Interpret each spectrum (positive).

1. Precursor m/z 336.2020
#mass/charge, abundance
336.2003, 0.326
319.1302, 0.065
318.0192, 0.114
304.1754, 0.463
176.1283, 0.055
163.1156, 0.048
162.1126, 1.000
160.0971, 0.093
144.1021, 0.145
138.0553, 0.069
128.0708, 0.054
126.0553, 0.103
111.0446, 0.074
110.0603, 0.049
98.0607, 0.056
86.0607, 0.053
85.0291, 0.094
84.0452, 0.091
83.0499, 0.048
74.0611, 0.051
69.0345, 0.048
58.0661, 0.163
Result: Ion C15H30NO7+, likely [M+H]+ of C15H29NO7; structure open. RT 1.9 min.
Peak formulas, by exact mass: m/z 58.0661 C3H8N+; m/z 69.0345 C4H5O+; m/z 74.0611 C3H8NO+; m/z 83.0499 C5H7O+; m/z 84.0452 C4H6NO+; m/z 85.0291 C4H5O2+; m/z 86.0607 C4H8NO+; m/z 98.0607 C5H8NO+; m/z 110.0603 C6H8NO+; m/z 111.0446 C6H7O2+; m/z 126.0553 C6H8NO2+; m/z 128.0708 C6H10NO2+; m/z 138.0553 C7H8NO2+; m/z 144.1021 C7H14NO2+; m/z 160.0971 C7H14NO3+; m/z 162.1126 C7H16NO3+; m/z 176.1283 C8H18NO3+; m/z 304.1754 C14H26NO6+ (loss of CH4O); m/z 336.2003 precursor

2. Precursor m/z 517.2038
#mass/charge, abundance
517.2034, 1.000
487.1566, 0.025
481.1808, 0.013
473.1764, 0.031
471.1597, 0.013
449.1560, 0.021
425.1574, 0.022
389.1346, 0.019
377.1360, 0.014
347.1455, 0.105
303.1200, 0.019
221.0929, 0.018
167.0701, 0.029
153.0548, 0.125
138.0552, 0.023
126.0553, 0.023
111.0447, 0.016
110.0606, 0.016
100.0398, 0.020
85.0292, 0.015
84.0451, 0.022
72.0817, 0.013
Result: Ion C22H33N2O12+, likely [M+H]+ of C22H32N2O12; structure open. RT 2.0 min.
Peak formulas, by exact mass: m/z 72.0817 C4H10N+; m/z 84.0451 C4H6NO+; m/z 85.0292 C4H5O2+; m/z 100.0398 C4H6NO2+; m/z 110.0606 C6H8NO+; m/z 111.0447 C6H7O2+; m/z 126.0553 C6H8NO2+; m/z 138.0552 C7H8NO2+; m/z 153.0548 C8H9O3+; m/z 167.0701 C9H11O3+; m/z 221.0929 C11H13N2O3+; m/z 303.1200 C12H19N2O7+; m/z 347.1455 C14H23N2O8+; m/z 389.1346 C19H21N2O7+; m/z 425.1574 C19H25N2O9+ (loss of C3H8O3); m/z 449.1560 C21H25N2O9+ (loss of CH8O3); m/z 473.1764 C20H29N2O11+ (loss of C2H4O); m/z 487.1566 C20H27N2O12+ (loss of C2H6); m/z 517.2034 precursor
Possible structures for C22H32N2O12 [M+H]+ (probability): COC1=C(NC(CCC(NC2=C(OC)C(=O)CC(O)(CO)C2)C(=O)O)C(=O)O)CC(O)(CO)CC1=O (in silico): 0.12; none of these: 0.88

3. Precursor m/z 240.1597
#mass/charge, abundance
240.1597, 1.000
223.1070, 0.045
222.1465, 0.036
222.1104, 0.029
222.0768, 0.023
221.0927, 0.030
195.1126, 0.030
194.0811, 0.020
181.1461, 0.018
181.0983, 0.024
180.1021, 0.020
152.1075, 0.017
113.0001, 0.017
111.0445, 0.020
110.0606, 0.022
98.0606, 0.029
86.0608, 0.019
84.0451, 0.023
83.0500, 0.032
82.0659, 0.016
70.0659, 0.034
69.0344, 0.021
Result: Ion formula probably C13H22NO3+. RT 2.1 min.
Peak formulas, by exact mass: m/z 69.0344 C4H5O+; m/z 70.0659 C4H8N+; m/z 82.0659 C5H8N+; m/z 83.0500 C5H7O+; m/z 84.0451 C4H6NO+; m/z 86.0608 C4H8NO+; m/z 98.0606 C5H8NO+; m/z 110.0606 C6H8NO+; m/z 111.0445 C6H7O2+; m/z 152.1075 C9H14NO+ (loss of C4H8O2); m/z 180.1021 C10H14NO2+ (loss of C3H8O); m/z 240.1597 precursor

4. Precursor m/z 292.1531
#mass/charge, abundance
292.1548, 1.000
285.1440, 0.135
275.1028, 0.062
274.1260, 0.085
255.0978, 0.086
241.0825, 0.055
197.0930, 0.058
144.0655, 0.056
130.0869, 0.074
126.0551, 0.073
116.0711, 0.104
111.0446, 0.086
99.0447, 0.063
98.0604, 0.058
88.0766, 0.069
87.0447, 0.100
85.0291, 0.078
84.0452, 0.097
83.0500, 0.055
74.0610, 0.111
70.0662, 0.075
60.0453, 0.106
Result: Ion formula probably C16H22NO4+. This scan alone may not settle the call. RT 1.9 min.
Peak formulas, by exact mass: m/z 60.0453 C2H6NO+; m/z 70.0662 C4H8N+; m/z 74.0610 C3H8NO+; m/z 83.0500 C5H7O+; m/z 84.0452 C4H6NO+; m/z 85.0291 C4H5O2+; m/z 87.0447 C4H7O2+; m/z 88.0766 C4H10NO+; m/z 98.0604 C5H8NO+; m/z 99.0447 C5H7O2+; m/z 111.0446 C6H7O2+; m/z 116.0711 C5H10NO2+; m/z 126.0551 C6H8NO2+; m/z 130.0869 C6H12NO2+; m/z 144.0655 C6H10NO3+; m/z 292.1548 precursor
Possible structures for C16H21NO4 [M+H]+ (probability): O=C1CC2CC3C(=O)C4(O)N5CCCC13C4(C2)C(O)CC5: 0.11; O=C1C=C2C(O)(CCCN3CCC4=CCC(O)CC423)CO1: 0.04; none of these: 0.85

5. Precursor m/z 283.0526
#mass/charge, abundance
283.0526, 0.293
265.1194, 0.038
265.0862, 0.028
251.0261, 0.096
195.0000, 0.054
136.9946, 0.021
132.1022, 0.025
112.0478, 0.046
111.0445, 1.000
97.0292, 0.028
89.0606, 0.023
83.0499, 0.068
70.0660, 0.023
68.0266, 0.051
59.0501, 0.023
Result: Small ions: 83.0499 C5H7O+. RT 1.8 min.

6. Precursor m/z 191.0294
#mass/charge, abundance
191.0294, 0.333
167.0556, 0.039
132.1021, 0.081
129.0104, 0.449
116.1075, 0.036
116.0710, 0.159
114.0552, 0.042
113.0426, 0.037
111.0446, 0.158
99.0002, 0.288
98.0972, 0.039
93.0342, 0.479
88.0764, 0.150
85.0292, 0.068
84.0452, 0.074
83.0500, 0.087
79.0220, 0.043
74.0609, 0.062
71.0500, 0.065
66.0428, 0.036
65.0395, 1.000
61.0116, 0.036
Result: Small ions: 65.0395 C5H5+. RT 1.8 min.

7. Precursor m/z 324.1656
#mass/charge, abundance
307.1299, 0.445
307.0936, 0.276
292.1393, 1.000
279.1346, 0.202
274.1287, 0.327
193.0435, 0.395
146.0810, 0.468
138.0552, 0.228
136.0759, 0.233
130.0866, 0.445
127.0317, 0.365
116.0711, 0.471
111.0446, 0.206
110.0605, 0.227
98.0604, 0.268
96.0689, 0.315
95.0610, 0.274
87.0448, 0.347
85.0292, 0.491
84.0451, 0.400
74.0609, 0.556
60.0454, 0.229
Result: Ion C13H26NO8+, likely [M+H]+ of C13H25NO8; structure open. RT 2.0 min.
Peak formulas, by exact mass: m/z 60.0454 C2H6NO+; m/z 74.0609 C3H8NO+; m/z 84.0451 C4H6NO+; m/z 85.0292 C4H5O2+; m/z 87.0448 C4H7O2+; m/z 98.0604 C5H8NO+; m/z 110.0605 C6H8NO+; m/z 111.0446 C6H7O2+; m/z 116.0711 C5H10NO2+; m/z 130.0866 C6H12NO2+; m/z 136.0759 C8H10NO+; m/z 138.0552 C7H8NO2+; m/z 146.0810 C6H12NO3+; m/z 274.1287 C12H20NO6+ (loss of CH6O2); m/z 292.1393 C12H22NO7+ (loss of CH4O)

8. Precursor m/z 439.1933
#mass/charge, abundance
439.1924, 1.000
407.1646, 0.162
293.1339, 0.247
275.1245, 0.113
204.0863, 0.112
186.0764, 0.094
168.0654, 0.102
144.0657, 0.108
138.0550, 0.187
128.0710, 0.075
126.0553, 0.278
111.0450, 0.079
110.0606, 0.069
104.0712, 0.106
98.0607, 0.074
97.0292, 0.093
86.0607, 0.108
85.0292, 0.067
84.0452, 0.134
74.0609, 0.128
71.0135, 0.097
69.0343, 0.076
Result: Small ions: 144.0657 C6H10NO3+, 111.0450 C6H7O2+, 110.0606 C6H8NO+, 104.0712 C4H10NO2+, 98.0607 C5H8NO+, 97.0292 C5H5O2+, 86.0607 C4H8NO+, 85.0292 C4H5O2+, 84.0452 C4H6NO+, 74.0609 C3H8NO+, 71.0135 C3H3O2+, 69.0343 C4H5O+. Possible markers: 84.0452 (glutamate or glutamine fragment). RT 1.9 min.

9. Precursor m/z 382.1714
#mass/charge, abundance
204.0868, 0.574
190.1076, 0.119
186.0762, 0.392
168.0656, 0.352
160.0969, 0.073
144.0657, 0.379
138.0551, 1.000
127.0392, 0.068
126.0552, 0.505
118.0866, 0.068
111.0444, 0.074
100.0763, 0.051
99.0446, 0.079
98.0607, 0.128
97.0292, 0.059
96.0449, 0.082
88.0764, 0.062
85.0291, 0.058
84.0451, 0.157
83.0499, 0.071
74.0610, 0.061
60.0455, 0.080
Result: Tentatively alpha-Fucp-(1->3)-GlcpNAcOMe, COC1OC(CO)C(O)C(OC2OC(C)C(O)C(O)C2O)C1NC(C)=O or a related isomer (C15H27NO10, [M+H]+). Likely class: Organooxygen compounds. RT 1.8 min.
Peak formulas, by exact mass: m/z 60.0455 C2H6NO+; m/z 74.0610 C3H8NO+; m/z 83.0499 C5H7O+; m/z 84.0451 C4H6NO+; m/z 85.0291 C4H5O2+; m/z 88.0764 C4H10NO+; m/z 96.0449 C5H6NO+; m/z 97.0292 C5H5O2+; m/z 98.0607 C5H8NO+; m/z 99.0446 C5H7O2+; m/z 100.0763 C5H10NO+; m/z 111.0444 C6H7O2+; m/z 118.0866 C5H12NO2+; m/z 126.0552 C6H8NO2+; m/z 127.0392 C6H7O3+; m/z 138.0551 C7H8NO2+; m/z 144.0657 C6H10NO3+; m/z 160.0969 C7H14NO3+; m/z 168.0656 C8H10NO3+; m/z 186.0762 C8H12NO4+; m/z 190.1076 C8H16NO4+; m/z 204.0868 C8H14NO5+

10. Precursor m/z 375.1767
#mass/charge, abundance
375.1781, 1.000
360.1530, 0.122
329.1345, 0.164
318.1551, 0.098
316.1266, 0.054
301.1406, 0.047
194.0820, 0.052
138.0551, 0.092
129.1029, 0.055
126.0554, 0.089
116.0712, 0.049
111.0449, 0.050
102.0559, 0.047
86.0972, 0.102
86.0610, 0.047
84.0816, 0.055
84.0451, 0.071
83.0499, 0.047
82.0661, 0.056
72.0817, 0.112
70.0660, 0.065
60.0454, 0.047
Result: Ion C16H27N2O8+, likely [M+H]+ of C16H26N2O8; structure open. This scan alone may not settle the call. RT 1.9 min.
Peak formulas, by exact mass: m/z 60.0454 C2H6NO+; m/z 70.0660 C4H8N+; m/z 72.0817 C4H10N+; m/z 82.0661 C5H8N+; m/z 83.0499 C5H7O+; m/z 84.0451 C4H6NO+; m/z 84.0816 C5H10N+; m/z 86.0610 C4H8NO+; m/z 86.0972 C5H12N+; m/z 102.0559 C4H8NO2+; m/z 111.0449 C6H7O2+; m/z 116.0712 C5H10NO2+; m/z 126.0554 C6H8NO2+; m/z 129.1029 C6H13N2O+; m/z 138.0551 C7H8NO2+; m/z 194.0820 C10H12NO3+; m/z 301.1406 C13H21N2O6+ (loss of C3H6O2); m/z 316.1266 C13H20N2O7+•; m/z 318.1551 C14H24NO7+ (loss of C2H3NO); m/z 329.1345 C14H21N2O7+ (loss of C2H6O); m/z 360.1530 C15H24N2O8+•; m/z 375.1781 precursor

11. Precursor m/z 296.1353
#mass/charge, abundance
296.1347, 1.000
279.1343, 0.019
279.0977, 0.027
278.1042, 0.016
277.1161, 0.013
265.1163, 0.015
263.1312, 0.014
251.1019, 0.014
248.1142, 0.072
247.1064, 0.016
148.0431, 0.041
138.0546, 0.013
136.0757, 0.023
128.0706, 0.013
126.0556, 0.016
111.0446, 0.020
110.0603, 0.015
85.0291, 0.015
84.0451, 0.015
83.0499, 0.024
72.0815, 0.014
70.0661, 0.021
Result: Ion formula probably C11H22NO8+. This scan alone may not settle the call. RT 1.8 min.
Peak formulas, by exact mass: m/z 83.0499 C5H7O+; m/z 85.0291 C4H5O2+; m/z 111.0446 C6H7O2+; m/z 248.1142 C10H18NO6+ (loss of CH4O2); m/z 296.1347 precursor

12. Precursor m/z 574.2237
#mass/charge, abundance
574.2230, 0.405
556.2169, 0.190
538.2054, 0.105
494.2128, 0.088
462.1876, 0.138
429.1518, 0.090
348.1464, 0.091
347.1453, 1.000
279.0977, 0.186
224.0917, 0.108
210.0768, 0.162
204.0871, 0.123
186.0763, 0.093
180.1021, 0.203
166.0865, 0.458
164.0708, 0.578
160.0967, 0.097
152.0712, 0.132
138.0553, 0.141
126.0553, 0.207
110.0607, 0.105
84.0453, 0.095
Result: Tentative formulas, best first: C36H32NO6+ 0.80. Under C36H32NO6+: assigned ions: 556.2169 C36H30NO5+, 538.2054 C36H28NO4+, 494.2128 C35H28NO2+, 462.1876 C34H24NO+, 429.1518 C30H21O3+, 347.1453 C26H19O+, 224.0917 C11H14NO4+, 210.0768 C10H12NO4+, 204.0871 C8H14NO5+, 186.0763 C8H12NO4+, 180.1021 C10H14NO2+, 166.0865 C9H12NO2+, 164.0708 C9H10NO2+, 160.0967 C7H14NO3+, 152.0712 C8H10NO2+, 138.0553 C7H8NO2+, 126.0553 C6H8NO2+, 110.0607 C6H8NO+, 84.0453 C4H6NO+. Neutral losses: H2O to 556.2169, 2 H2O to 538.2054. RT 1.8 min.

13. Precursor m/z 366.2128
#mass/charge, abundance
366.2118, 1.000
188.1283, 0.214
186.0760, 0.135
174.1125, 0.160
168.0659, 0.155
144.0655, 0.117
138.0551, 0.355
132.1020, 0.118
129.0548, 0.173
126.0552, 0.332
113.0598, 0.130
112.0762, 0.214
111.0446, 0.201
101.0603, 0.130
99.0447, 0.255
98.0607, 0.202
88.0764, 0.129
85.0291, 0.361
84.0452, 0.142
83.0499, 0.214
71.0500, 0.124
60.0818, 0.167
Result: Ion C16H32NO8+, likely [M+H]+ of C16H31NO8; structure open. RT 1.8 min.
Peak formulas, by exact mass: m/z 60.0818 C3H10N+; m/z 71.0500 C4H7O+; m/z 83.0499 C5H7O+; m/z 84.0452 C4H6NO+; m/z 85.0291 C4H5O2+; m/z 88.0764 C4H10NO+; m/z 98.0607 C5H8NO+; m/z 99.0447 C5H7O2+; m/z 101.0603 C5H9O2+; m/z 111.0446 C6H7O2+; m/z 112.0762 C6H10NO+; m/z 113.0598 C6H9O2+; m/z 126.0552 C6H8NO2+; m/z 129.0548 C6H9O3+; m/z 132.1020 C6H14NO2+; m/z 138.0551 C7H8NO2+; m/z 144.0655 C6H10NO3+; m/z 168.0659 C8H10NO3+; m/z 174.1125 C8H16NO3+; m/z 186.0760 C8H12NO4+; m/z 188.1283 C9H18NO3+; m/z 366.2118 precursor

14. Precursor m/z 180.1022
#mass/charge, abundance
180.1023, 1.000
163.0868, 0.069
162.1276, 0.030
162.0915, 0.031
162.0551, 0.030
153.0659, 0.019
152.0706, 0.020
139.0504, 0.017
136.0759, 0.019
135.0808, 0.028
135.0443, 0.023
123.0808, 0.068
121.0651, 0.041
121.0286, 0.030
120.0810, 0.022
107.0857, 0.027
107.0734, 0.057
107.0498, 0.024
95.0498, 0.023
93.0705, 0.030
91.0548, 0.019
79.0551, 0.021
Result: Ion C10H14NO2+, likely [M+H]+ of C10H13NO2; structure open. RT 2.0 min.
Peak formulas, by exact mass: m/z 79.0551 C6H7+; m/z 91.0548 C7H7+ (loss of C3H7NO2); m/z 93.0705 C7H9+ (loss of C3H5NO2); m/z 95.0498 C6H7O+ (loss of C4H7NO); m/z 107.0498 C7H7O+ (loss of C3H7NO); m/z 107.0734 C7H9N+•; m/z 107.0857 C8H11+ (loss of C2H3NO2); m/z 120.0810 C8H10N+ (loss of C2H4O2); m/z 121.0286 C7H5O2+ (loss of C3H9N); m/z 121.0651 C8H9O+ (loss of C2H5NO); m/z 135.0443 C8H7O2+ (loss of C2H7N); m/z 135.0808 C9H11O+ (loss of CH3NO); m/z 136.0759 C8H10NO+ (loss of C2H4O); m/z 152.0706 C8H10NO2+ (loss of C2H4); m/z 162.0915 C10H12NO+ (loss of H2O); m/z 180.1023 precursor

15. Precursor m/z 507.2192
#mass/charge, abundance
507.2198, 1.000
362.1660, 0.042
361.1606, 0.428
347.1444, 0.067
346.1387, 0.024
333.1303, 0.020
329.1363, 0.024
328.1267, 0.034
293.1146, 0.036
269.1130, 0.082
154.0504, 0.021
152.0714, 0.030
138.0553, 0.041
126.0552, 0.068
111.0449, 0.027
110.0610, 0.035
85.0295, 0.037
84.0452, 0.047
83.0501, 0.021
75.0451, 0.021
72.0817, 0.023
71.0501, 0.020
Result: Ion formula probably C21H35N2O12+. RT 2.0 min.
Peak formulas, by exact mass: m/z 71.0501 C4H7O+; m/z 72.0817 C4H10N+; m/z 75.0451 C3H7O2+; m/z 83.0501 C5H7O+; m/z 84.0452 C4H6NO+; m/z 85.0295 C4H5O2+; m/z 110.0610 C6H8NO+; m/z 111.0449 C6H7O2+; m/z 126.0552 C6H8NO2+; m/z 138.0553 C7H8NO2+; m/z 152.0714 C8H10NO2+; m/z 154.0504 C7H8NO3+; m/z 269.1130 C12H17N2O5+; m/z 328.1267 C11H22NO10+; m/z 329.1363 C14H21N2O7+; m/z 333.1303 C13H21N2O8+; m/z 347.1444 C14H23N2O8+; m/z 361.1606 C15H25N2O8+; m/z 507.2198 precursor

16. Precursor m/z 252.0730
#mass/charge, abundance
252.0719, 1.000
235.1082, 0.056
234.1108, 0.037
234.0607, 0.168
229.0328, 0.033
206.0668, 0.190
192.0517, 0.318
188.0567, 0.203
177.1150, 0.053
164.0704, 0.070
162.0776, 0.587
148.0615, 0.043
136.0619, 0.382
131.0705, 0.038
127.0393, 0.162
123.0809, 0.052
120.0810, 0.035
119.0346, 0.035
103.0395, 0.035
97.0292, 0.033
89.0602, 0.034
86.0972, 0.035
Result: Neutral losses: CH2O2 to 206.0668, C2H4O2 to 192.0517, CH2O2 + H2O to 188.0567. Small ions: 120.0810 C8H10N+, 103.0395 C4H7O3+, 89.0602 C4H9O2+. RT 1.7 min.

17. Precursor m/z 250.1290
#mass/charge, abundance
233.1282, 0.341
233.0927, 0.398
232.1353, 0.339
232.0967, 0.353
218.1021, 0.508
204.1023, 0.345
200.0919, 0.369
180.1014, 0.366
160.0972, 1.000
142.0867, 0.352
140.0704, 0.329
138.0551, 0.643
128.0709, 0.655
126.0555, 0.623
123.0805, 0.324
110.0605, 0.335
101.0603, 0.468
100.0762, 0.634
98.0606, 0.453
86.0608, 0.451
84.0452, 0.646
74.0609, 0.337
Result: Ion C10H20NO6+, likely [M+H]+ of C10H19NO6; structure open. RT 2.0 min.
Peak formulas, by exact mass: m/z 74.0609 C3H8NO+; m/z 84.0452 C4H6NO+; m/z 86.0608 C4H8NO+; m/z 98.0606 C5H8NO+; m/z 100.0762 C5H10NO+; m/z 101.0603 C5H9O2+; m/z 110.0605 C6H8NO+; m/z 126.0555 C6H8NO2+; m/z 128.0709 C6H10NO2+; m/z 138.0551 C7H8NO2+; m/z 140.0704 C7H10NO2+; m/z 142.0867 C7H12NO2+; m/z 160.0972 C7H14NO3+ (loss of C3H6O3); m/z 200.0919 C9H14NO4+ (loss of CH6O2); m/z 218.1021 C9H16NO5+ (loss of CH4O)

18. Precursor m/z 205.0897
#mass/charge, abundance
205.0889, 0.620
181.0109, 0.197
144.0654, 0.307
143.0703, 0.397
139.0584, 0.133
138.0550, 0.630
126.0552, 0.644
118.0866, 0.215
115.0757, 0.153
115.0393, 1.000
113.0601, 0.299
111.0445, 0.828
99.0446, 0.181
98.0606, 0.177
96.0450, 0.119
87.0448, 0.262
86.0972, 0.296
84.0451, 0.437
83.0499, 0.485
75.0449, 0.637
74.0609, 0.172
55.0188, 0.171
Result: Ion formula probably C8H14NO5+. What was isolated is the M+1 isotope of that ion. RT 1.8 min.

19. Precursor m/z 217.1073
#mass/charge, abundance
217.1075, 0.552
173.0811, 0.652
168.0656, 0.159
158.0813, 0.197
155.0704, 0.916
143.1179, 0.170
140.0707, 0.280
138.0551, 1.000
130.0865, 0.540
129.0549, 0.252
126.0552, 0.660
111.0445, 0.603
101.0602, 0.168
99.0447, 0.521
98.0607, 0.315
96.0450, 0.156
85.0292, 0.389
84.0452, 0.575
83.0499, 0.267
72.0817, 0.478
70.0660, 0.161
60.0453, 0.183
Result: Small ions: 111.0445 C6H7O2+, 101.0602 C5H9O2+, 99.0447 C5H7O2+, 98.0607 C5H8NO+, 96.0450 C5H6NO+, 85.0292 C4H5O2+, 84.0452 C4H6NO+, 83.0499 C5H7O+, 72.0817 C4H10N+, 70.0660 C4H8N+, 60.0453 C2H6NO+. Possible markers: 84.0452 (glutamate or glutamine fragment), 70.0660 (proline immonium). RT 1.7 min.

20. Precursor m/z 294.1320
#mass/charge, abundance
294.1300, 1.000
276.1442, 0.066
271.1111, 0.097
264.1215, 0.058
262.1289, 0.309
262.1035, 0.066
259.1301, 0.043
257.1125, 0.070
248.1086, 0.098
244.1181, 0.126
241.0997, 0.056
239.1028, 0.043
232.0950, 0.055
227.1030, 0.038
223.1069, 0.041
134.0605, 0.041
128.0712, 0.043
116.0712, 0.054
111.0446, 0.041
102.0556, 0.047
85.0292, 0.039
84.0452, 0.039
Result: Neutral losses: CH2O to 264.1215. Small ions: 128.0712 C6H10NO2+, 116.0712 C5H10NO2+, 111.0446 C6H7O2+, 102.0556 C4H8NO2+, 85.0292 C4H5O2+, 84.0452 C4H6NO+. RT 1.8 min.

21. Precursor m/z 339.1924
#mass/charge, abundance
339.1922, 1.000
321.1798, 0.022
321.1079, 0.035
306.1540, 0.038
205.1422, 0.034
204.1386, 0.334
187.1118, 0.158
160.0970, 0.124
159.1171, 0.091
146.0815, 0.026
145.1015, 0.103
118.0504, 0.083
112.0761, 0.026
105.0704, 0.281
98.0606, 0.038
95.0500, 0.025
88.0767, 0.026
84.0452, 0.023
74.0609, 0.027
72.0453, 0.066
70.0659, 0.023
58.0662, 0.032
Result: Tentative formulas, best first: C17H27N2O5+ 0.87. Top candidate: [M+H]+ of C17H26N2O5. Under C17H27N2O5+: fragment formulas: 204.1386 C13H18NO+, 187.1118 C13H15O+, 160.0970 C7H14NO3+, 159.1171 C12H15+, 146.0815 C6H12NO3+, 145.1015 C11H13+, 118.0504 C4H8NO3+, 112.0761 C6H10NO+, 105.0704 C8H9+, 98.0606 C5H8NO+, 95.0500 C6H7O+, 88.0767 C4H10NO+, 84.0452 C4H6NO+, 74.0609 C3H8NO+, 72.0453 C3H6NO+, 70.0659 C4H8N+, 58.0662 C3H8N+. RT 2.0 min.

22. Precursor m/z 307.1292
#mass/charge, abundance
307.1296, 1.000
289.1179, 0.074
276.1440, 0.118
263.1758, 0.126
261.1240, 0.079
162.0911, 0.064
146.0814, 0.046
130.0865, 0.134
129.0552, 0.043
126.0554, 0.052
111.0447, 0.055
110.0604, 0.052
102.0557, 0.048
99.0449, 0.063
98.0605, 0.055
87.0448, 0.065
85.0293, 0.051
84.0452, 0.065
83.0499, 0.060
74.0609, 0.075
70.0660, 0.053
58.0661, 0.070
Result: Ion formula probably C15H19N2O5+. RT 2.0 min.
Peak formulas, by exact mass: m/z 58.0661 C3H8N+; m/z 70.0660 C4H8N+; m/z 74.0609 C3H8NO+; m/z 83.0499 C5H7O+; m/z 84.0452 C4H6NO+; m/z 85.0293 C4H5O2+; m/z 87.0448 C4H7O2+; m/z 98.0605 C5H8NO+; m/z 99.0449 C5H7O2+; m/z 102.0557 C4H8NO2+; m/z 110.0604 C6H8NO+; m/z 111.0447 C6H7O2+; m/z 126.0554 C6H8NO2+; m/z 129.0552 C6H9O3+; m/z 130.0865 C6H12NO2+; m/z 146.0814 C6H12NO3+; m/z 162.0911 C10H12NO+; m/z 261.1240 C14H17N2O3+ (loss of CH2O2); m/z 289.1179 C15H17N2O4+ (loss of H2O); m/z 307.1296 precursor

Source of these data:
Source given for the study: environmental samples
Preparation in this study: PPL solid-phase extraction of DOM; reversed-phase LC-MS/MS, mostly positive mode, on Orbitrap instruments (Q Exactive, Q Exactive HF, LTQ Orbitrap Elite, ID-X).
This injection: material: marine dissolved organic matter, PPL extract; extract: PPL solid-phase extraction; method: laboratory 12
Data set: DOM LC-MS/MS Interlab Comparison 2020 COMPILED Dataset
